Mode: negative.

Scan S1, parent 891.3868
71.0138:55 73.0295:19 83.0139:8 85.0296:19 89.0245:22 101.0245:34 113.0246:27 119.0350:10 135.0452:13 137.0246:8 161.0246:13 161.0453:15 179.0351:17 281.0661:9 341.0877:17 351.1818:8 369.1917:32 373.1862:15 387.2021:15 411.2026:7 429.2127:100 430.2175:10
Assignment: By mass alone: 113.0246 C5H5O3-, 101.0245 C4H5O3-, 89.0245 C3H5O3-, 85.0296 C4H5O2-, 83.0139 C4H3O2-, 73.0295 C3H5O2-, 71.0138 C3H3O2-. Possible markers: 113.0246 (hexuronic acid or hexose fragment), 89.0245 (lactate). Formula: undetermined. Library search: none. Collision energy 27.5.

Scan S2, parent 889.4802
71.0138:11[C3H3O2-] 85.0296:7[C4H5O2-] 149.0607:12[C9H9O2-] 150.0686:99[C9H10O2-•] 162.0686:19[C10H10O2-•] 163.0766:31[C10H11O2-] 164.0842:24[C10H12O2-•] 177.0921:20[C11H13O2-] 179.1078:78[C11H15O2-] 479.3734:16 623.4173:36[C35H59O9-] 624.4221:8 640.4191:12[C35H60O10-•] 641.4263:74 642.4309:13 682.4287:7 683.4373:100[C37H63O11-] 684.4396:22 785.4695:21[C41H69O14-] 786.4784:5 803.4788:13 845.4899:19[C43H73O16- (CO2 lost)]
Assignment: Tentative composition C44H73O18-. Collision energy 27.5.

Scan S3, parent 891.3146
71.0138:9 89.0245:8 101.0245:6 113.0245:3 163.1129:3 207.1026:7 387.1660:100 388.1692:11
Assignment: By mass alone: 101.0245 C4H5O3-, 89.0245 C3H5O3-, 71.0138 C3H3O2-. Formula: undetermined. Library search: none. Collision energy 27.5.

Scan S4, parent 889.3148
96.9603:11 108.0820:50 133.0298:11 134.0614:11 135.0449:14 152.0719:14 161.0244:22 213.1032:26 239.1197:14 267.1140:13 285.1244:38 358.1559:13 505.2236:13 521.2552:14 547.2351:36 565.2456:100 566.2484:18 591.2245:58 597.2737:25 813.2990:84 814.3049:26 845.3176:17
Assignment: By mass alone: 152.0719 C8H10NO2-, 108.0820 C7H10N-. Formula: undetermined. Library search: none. Collision energy 27.5.

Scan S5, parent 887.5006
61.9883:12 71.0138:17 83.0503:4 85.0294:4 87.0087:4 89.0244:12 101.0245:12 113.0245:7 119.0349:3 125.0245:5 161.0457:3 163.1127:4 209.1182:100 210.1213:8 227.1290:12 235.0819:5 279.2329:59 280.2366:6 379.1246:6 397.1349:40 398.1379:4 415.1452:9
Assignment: By mass alone: 125.0245 C6H5O3-, 113.0245 C5H5O3-, 101.0245 C4H5O3-, 89.0244 C3H5O3-, 71.0138 C3H3O2-. Formula: undetermined. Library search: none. Collision energy 27.5.

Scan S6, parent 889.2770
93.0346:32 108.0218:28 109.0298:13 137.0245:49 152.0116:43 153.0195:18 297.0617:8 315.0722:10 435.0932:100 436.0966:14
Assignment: By mass alone: 137.0245 C7H5O3-, 109.0298 C6H5O2-, 93.0346 C6H5O-. Possible markers: 137.0245 (hydroxybenzoate), 93.0346 (phenolate). Formula: undetermined. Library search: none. Collision energy 27.5.

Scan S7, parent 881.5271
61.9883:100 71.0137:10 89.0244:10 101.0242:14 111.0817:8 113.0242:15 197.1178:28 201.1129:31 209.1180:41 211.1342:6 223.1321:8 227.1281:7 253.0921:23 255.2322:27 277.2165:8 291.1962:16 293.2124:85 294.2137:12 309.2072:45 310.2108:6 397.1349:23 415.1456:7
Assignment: By mass alone: 113.0242 C5H5O3-, 111.0817 C7H11O-, 101.0242 C4H5O3-, 89.0244 C3H5O3-, 71.0137 C3H3O2-. Formula: undetermined. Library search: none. Collision energy 27.5.

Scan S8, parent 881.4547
61.9884:12 71.0137:10[C3H3O2-] 85.0294:6[C4H5O2-] 89.0245:4 101.0244:10[C4H5O3-] 113.0245:12[C5H5O3-] 119.0350:6[C4H7O4-] 135.0455:5[C8H7O2-] 161.0246:9[C9H5O3-] 161.0455:8[C6H9O5-] 471.3479:100[C30H47O4-] 472.3516:17 633.3982:3 675.4109:72[C38H59O10-] 676.4133:17 717.4223:3
Assignment: Tentative composition C45H69O17-. Collision energy 27.5.

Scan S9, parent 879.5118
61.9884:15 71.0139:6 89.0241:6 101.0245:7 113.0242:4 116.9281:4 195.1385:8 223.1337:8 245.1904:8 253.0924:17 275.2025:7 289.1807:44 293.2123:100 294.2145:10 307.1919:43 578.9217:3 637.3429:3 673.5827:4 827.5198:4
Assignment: By mass alone: 101.0245 C4H5O3-, 89.0241 C3H5O3-, 71.0139 C3H3O2-. Formula: undetermined. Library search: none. Collision energy 27.5.

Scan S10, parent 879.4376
70.0798:3 161.0242:5[C9H5O3-] 439.3226:8[C29H43O3-] 469.3321:5[C30H45O4-] 613.3744:13[C36H53O8-] 614.3758:3 631.3851:29[C36H55O9-] 632.3877:8 673.3954:100[C38H57O10-] 674.3987:26
Assignment: Likely formula C45H68O17 ([M-H]-, ion C45H67O17-). Collision energy 27.5.

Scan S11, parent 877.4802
61.9884:3 69.0346:7[C4H5O-] 71.0138:14[C3H3O2-] 72.9931:2[C2HO3-] 73.0294:3[C3H5O2-] 85.0295:2[C4H5O2-] 89.0244:8[C3H5O3-] 99.9254:3 101.0241:9[C4H5O3-] 113.0244:2[C5H5O3-] 116.9286:17 121.0299:2[C7H5O2-] 155.0183:2 161.0966:3[C11H13O-] 179.1074:6[C11H15O2-] 197.1183:30[C11H17O3-] 241.1095:2[C12H17O5-] 255.2331:46[C16H31O2-] 256.2366:5 642.6249:2 642.7281:3 877.4804:100[C43H73O18- (precursor)]
Assignment: Tentative composition C43H73O18-. Collision energy 27.5.

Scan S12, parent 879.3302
71.0138:5[C3H3O2-] 72.9931:17[C2HO3-] 89.0245:4 101.0245:3 113.0245:4 123.0452:6[C7H7O2-] 133.0296:22[C8H5O2-] 135.0453:20[C8H7O2-] 161.0244:100[C9H5O3-] 162.0277:5 179.0350:15[C9H7O4-] 197.0455:20[C9H9O5-] 359.0771:39[C18H15O8-] 360.0806:5 415.2338:15[C21H35O8-] 433.2440:4[C21H37O9-] 475.2560:6[C23H39O10-]
Assignment: Tentative composition C42H55O20-. Collision energy 27.5.

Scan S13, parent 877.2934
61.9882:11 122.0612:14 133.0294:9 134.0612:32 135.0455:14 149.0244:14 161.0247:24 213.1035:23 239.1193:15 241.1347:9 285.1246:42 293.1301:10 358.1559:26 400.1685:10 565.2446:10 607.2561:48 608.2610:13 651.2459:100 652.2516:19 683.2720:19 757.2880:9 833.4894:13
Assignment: By mass alone: 149.0244 C8H5O3-, 134.0612 C8H8NO-, 122.0612 C7H8NO-. Formula: undetermined. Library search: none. Collision energy 27.5.

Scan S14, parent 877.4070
71.0138:95[C3H3O2-] 72.9931:15[C2HO3-] 73.0295:100[C3H5O2-] 83.0139:30[C4H3O2-] 85.0295:18[C4H5O2-] 89.0242:19[C3H5O3-] 101.0245:96[C4H5O3-] 109.0295:9[C6H5O2-] 113.0245:34[C5H5O3-] 119.0349:9[C4H7O4-] 133.0294:14[C8H5O2-] 135.0454:22[C8H7O2-] 143.0346:12[C6H7O4-] 149.0459:16[C5H9O5-] 161.0246:49[C9H5O3-] 161.0454:34[C6H9O5-] 162.0279:9 179.0349:16[C9H7O4-] 221.0665:13[C8H13O7-] 293.1011:10 371.2081:9[C19H31O7-] 413.2183:45[C21H33O8-]
Assignment: Tentative composition C41H65O20-. Collision energy 27.5.

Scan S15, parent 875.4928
61.9883:35 71.0136:11[C3H3O2-] 85.0294:6[C4H5O2-] 89.0247:8[C3H5O3-] 101.0246:7[C4H5O3-] 116.9282:7 135.0458:10[C8H7O2-] 161.0243:11[C9H5O3-] 161.0457:9[C6H9O5-] 171.1033:14[C9H15O3-] 179.0353:6[C9H7O4-] 235.0818:16 253.0926:53[C9H17O8-] 293.2119:100[C18H29O3-] 294.2162:7 327.2170:58 328.2242:7 329.2307:7 529.3026:11[C27H45O10-] 559.1838:13 839.5125:14 875.4971:35[C45H76ClO14- (precursor)]
Assignment: Tentative composition C45H76ClO14-. Collision energy 27.5.

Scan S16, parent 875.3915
69.0346:44[C4H5O-] 71.0138:79[C3H3O2-] 73.0295:59[C3H5O2-] 75.0087:69[C2H3O3-] 83.0139:25[C4H3O2-] 85.0296:49[C4H5O2-] 86.0010:24 97.0296:21[C5H5O2-] 101.0245:62[C4H5O3-] 111.0089:33[C5H3O3-] 113.0245:58[C5H5O3-] 141.0195:46[C6H5O4-] 143.0349:26[C6H7O4-] 161.0244:17[C9H5O3-] 161.0450:21[C6H9O5-] 169.1234:31[C10H17O2-] 201.0403:60[C8H9O6-] 211.1341:100[C12H19O3-] 229.1441:24 239.1282:19 373.2234:52[C19H33O7-] 415.2344:72[C21H35O8-]
Assignment: Tentative composition C41H63O20-. Collision energy 27.5.

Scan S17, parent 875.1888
71.0138:7[C3H3O2-] 97.0296:13[C5H5O2-] 109.0296:10[C6H5O2-] 116.0506:13 119.0503:22[C8H7O-] 121.0297:6[C7H5O2-] 137.0245:24[C7H5O3-] 139.0401:76[C7H7O3-] 145.0295:28[C9H5O2-] 153.0195:25[C7H5O4-] 161.0607:14[C10H9O2-] 163.0402:23[C9H7O3-] 165.0193:90[C8H5O4-] 183.0298:6[C8H7O5-] 205.0504:16[C11H9O4-] 235.0611:13[C12H11O5-] 265.0717:27[C13H13O6-] 325.0929:15[C15H17O8-] 387.0932:100[C16H19O11-] 388.0969:11 505.0996:6[C23H21O13-] 523.1087:6
Assignment: Tentative composition C39H39O23-. Collision energy 27.5.

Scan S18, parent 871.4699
61.9883:4 71.0139:7[C3H3O2-] 85.0295:4 88.9880:13[C2HO4-] 89.0244:5[C3H5O3-] 101.0244:11[C4H5O3-] 113.0245:9[C5H5O3-] 119.0350:8[C4H7O4-] 135.0453:5[C8H7O2-] 161.0250:8[C9H5O3-] 161.0455:12[C6H9O5-] 487.3428:100[C30H47O5-] 488.3461:18 529.3510:4 649.3945:7 691.4061:5[C38H59O11-] 811.4510:5[C42H67O15- (C2H4O2 lost)]
Assignment: Tentatively CC1(C)CCC2(C(=O)OC3OC(CO)C(O)C(O)C3OC3OC(CO)C(O)C(O)C3O)CCC3(C)C(=CCC4C5(C)CC(O)C(O)C(C)(CO)C5CCC43C)C2C1 or a related isomer (C42H68O15, [M+CH3COO]-). Likely class: Prenol lipids. Collision energy 27.5.

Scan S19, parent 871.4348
71.0138:4[C3H3O2-] 93.0346:73[C6H5O-] 101.0244:4 137.0244:96[C7H5O3-] 138.0279:3 281.0666:29[C13H13O7-] 419.0982:100[C20H19O10-] 420.1015:12
Assignment: Tentative composition C43H67O18-. Collision energy 27.5.

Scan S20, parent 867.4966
61.9883:11 71.0139:16[C3H3O2-] 73.0294:4[C3H5O2-] 87.0087:7[C3H3O3-] 89.0244:19[C3H5O3-] 101.0244:12[C4H5O3-] 113.0243:8[C5H5O3-] 119.0348:4[C4H7O4-] 125.0248:8[C6H5O3-] 171.1028:100[C9H15O3-] 172.1059:5 235.0823:5[C9H15O7-] 255.2331:71[C16H31O2-] 256.2374:9 277.2166:4 287.0780:4[C12H15O8-] 293.2112:4 295.2274:9 379.1245:20[C15H23O11-] 397.1348:46 415.1448:6 653.3699:5
Assignment: Tentative composition C42H75O18-. Collision energy 27.5.

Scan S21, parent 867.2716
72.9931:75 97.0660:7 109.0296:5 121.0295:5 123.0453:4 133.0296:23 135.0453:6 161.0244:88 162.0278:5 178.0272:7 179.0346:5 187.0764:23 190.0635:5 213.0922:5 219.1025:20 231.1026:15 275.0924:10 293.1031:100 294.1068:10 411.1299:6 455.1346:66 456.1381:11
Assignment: By mass alone: 97.0660 C6H9O-, 72.9931 C2HO3-. Formula: undetermined. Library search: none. Collision energy 27.5.

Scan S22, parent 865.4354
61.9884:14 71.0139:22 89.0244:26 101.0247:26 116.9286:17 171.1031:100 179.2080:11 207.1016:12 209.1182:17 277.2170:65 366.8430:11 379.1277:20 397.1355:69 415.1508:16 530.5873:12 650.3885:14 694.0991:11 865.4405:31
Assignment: By mass alone: 171.1031 C9H15O3-, 101.0247 C4H5O3-, 89.0244 C3H5O3-, 71.0139 C3H3O2-. Possible markers: 89.0244 (lactate). Formula: undetermined. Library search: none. Collision energy 27.5.

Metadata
Organism listed for the study: Perilla frutescens
Instrument: Q Exactive
Title: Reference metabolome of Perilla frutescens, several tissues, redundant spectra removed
